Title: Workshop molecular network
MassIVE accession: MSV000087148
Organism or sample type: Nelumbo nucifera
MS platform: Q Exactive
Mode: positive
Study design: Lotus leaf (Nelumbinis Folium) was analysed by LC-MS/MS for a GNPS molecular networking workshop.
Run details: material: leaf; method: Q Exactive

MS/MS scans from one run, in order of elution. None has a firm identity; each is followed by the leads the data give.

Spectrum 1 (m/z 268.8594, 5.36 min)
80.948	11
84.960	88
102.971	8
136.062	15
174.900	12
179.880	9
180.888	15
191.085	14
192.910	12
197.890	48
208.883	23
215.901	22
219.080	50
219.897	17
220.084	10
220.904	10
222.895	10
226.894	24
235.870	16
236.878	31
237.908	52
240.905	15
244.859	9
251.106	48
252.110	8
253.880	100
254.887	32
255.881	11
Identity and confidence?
Reads as inorganic or metal-containing ion. Confidence 0.65.

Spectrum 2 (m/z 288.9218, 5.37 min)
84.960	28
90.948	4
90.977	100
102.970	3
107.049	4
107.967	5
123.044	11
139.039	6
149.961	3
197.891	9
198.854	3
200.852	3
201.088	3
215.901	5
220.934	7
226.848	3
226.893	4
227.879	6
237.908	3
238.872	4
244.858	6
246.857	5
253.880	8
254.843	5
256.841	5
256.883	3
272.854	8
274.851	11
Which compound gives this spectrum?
Reads as inorganic or metal-containing ion. Confidence 0.65.

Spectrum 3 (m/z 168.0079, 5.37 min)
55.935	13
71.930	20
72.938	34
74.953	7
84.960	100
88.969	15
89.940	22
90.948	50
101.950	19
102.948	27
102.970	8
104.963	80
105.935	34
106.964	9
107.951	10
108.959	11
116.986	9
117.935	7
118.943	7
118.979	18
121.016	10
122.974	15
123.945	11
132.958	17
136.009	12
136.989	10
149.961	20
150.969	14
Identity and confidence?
Reads as inorganic or metal-containing ion. Confidence 0.80.

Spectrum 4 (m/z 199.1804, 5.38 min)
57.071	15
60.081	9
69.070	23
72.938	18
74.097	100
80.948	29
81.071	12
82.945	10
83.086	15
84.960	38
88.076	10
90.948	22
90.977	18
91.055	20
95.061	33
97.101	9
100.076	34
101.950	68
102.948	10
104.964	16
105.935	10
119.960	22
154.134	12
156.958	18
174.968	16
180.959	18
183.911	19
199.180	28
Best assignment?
Tentative composition C11H23N2O+. The call may need more than this one scan.

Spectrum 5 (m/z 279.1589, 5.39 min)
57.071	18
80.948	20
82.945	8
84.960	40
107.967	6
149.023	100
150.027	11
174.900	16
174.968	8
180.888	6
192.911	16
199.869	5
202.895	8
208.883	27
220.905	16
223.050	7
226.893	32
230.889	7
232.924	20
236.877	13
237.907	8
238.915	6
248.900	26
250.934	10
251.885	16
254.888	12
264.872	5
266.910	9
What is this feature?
Likely formula C16H22O4 ([M+H]+, ion C16H23O4+). Much of the strong signal is not assigned to this ion.

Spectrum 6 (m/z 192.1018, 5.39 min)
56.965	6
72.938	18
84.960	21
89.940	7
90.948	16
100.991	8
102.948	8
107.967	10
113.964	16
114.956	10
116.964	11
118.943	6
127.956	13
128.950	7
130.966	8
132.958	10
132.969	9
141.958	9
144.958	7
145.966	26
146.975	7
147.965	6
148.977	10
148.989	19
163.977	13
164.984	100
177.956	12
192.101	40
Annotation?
Tentative composition C11H14NO2+. Much of the strong signal is not assigned to this ion.

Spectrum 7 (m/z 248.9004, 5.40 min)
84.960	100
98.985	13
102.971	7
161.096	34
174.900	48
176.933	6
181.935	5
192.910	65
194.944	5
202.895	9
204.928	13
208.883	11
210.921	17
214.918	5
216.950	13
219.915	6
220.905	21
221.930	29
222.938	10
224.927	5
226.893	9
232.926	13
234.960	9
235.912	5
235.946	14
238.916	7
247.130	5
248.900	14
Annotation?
Reads as inorganic or metal-containing ion. Confidence 0.80.

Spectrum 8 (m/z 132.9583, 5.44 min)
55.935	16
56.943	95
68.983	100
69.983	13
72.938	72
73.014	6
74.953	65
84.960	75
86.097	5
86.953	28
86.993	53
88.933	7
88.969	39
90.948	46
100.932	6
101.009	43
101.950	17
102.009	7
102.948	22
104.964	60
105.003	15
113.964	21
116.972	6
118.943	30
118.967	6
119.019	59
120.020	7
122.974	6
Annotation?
Reads as inorganic or metal-containing ion. Confidence 0.80.
